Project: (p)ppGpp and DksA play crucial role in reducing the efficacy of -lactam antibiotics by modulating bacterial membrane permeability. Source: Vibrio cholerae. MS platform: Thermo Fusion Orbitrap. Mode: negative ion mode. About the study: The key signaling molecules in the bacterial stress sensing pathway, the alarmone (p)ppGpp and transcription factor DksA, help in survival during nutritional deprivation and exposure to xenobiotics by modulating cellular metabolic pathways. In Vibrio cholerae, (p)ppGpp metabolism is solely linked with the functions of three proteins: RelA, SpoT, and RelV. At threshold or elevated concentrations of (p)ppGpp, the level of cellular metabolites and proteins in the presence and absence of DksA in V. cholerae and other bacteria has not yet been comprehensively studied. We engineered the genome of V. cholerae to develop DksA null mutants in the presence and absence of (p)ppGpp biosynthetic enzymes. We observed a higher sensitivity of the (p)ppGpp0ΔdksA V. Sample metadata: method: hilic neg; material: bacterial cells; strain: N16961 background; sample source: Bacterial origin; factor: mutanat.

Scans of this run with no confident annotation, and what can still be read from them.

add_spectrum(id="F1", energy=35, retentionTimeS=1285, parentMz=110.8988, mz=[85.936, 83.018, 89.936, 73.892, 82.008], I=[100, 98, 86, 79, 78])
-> Likely inorganic or metal-containing ion.

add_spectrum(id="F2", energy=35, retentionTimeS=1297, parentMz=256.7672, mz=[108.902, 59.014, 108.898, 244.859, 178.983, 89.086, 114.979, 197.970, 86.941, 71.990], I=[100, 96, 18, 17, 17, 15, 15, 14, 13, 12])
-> Likely inorganic or metal-containing ion. The spectrum may be mixed.

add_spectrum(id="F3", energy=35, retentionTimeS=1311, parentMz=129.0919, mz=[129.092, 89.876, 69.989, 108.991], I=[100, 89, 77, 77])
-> Best ion formula, uncertain: C7H13O2-. Much of the strong signal is not assigned to this ion. The spectrum may be mixed.

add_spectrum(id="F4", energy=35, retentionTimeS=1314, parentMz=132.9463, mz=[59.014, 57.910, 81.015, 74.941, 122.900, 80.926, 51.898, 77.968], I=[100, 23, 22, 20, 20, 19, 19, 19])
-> Likely inorganic or metal-containing ion.

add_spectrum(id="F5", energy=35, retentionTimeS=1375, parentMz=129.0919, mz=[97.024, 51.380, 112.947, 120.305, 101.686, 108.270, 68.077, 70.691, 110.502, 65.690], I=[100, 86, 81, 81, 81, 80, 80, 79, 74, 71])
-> Best ion formula, uncertain: C7H13O2-. Much of the strong signal is not assigned to this ion. The spectrum may be mixed.
